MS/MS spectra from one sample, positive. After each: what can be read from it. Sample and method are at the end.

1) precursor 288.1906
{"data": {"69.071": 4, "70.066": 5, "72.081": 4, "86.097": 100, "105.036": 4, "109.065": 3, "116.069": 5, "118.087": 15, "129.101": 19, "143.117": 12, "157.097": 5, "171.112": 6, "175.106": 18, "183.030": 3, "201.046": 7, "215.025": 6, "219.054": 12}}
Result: [M+H]+ of C13H25N3O4; a weak lead is Ile-Gly-Val, CCC(C)C(N)C(=O)NCC(=O)NC(C(=O)O)C(C)C or something close to it. Likely class: Polypeptides. tR 2.4 min.
Peaks:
m/z 70.066 C4H8N+
m/z 72.081 C4H10N+
m/z 86.097 C5H12N+
m/z 116.069 C5H10NO2+ loss of C8H16N2O2
m/z 118.087 C5H12NO2+ loss of C8H14N2O2
m/z 129.101 C6H13N2O+ loss of C7H13NO3
m/z 143.117 C7H15N2O+ loss of C6H11NO3
m/z 157.097 C7H13N2O2+ loss of C6H13NO2
m/z 171.112 C8H15N2O2+ loss of C5H11NO2
m/z 175.106 C7H15N2O3+ loss of C6H11NO
Ranked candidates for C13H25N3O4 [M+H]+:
Ile-Gly-Val, CCC(C)C(N)C(=O)NCC(=O)NC(C(=O)O)C(C)C: 0.55
Leu-Gly-Val, CC(C)CC(N)C(=O)NCC(=O)NC(C(=O)O)C(C)C: 0.06
other: 0.39

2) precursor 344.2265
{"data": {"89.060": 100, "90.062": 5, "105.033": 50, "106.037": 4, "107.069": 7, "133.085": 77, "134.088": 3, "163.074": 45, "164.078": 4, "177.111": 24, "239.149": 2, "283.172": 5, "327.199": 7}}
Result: Likely heptaethylene glycol, OCCOCCOCCOCCOCCOCCOCCO (C14H30O8, [M+NH4]+). Likely class: Organooxygen compounds. tR 2.6 min.
Peaks:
m/z 89.060 C4H9O2+ (piece *CCOCCO)
m/z 105.033 C7H5O+
m/z 107.069 C4H11O3+ (piece *OCCOCCO)
m/z 133.085 C6H13O3+ (piece *CCOCCOCCO)
m/z 163.074 C10H11O2+ loss of C4H23NO6
m/z 177.111 C8H17O4+ (piece *CCOCCOCCOCCO)
m/z 283.172 C12H27O7+ (piece *OCCOCCOCCOCCOCCOCCO)
m/z 327.199 C14H31O8+ loss of NH3
Ranked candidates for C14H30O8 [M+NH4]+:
heptaethylene glycol, OCCOCCOCCOCCOCCOCCOCCO: 0.88
other: 0.12

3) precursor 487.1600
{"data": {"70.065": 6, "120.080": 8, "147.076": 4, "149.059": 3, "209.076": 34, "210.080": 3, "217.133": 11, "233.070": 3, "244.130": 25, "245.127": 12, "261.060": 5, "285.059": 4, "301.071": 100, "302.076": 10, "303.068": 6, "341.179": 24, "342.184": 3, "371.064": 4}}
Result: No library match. Formula: undetermined. Low-mass fragments fit 120.080 C8H10N+, 70.065 C4H8N+. tR 2.7 min.

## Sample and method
Source: Homo sapiens
Instrument: maXis
Study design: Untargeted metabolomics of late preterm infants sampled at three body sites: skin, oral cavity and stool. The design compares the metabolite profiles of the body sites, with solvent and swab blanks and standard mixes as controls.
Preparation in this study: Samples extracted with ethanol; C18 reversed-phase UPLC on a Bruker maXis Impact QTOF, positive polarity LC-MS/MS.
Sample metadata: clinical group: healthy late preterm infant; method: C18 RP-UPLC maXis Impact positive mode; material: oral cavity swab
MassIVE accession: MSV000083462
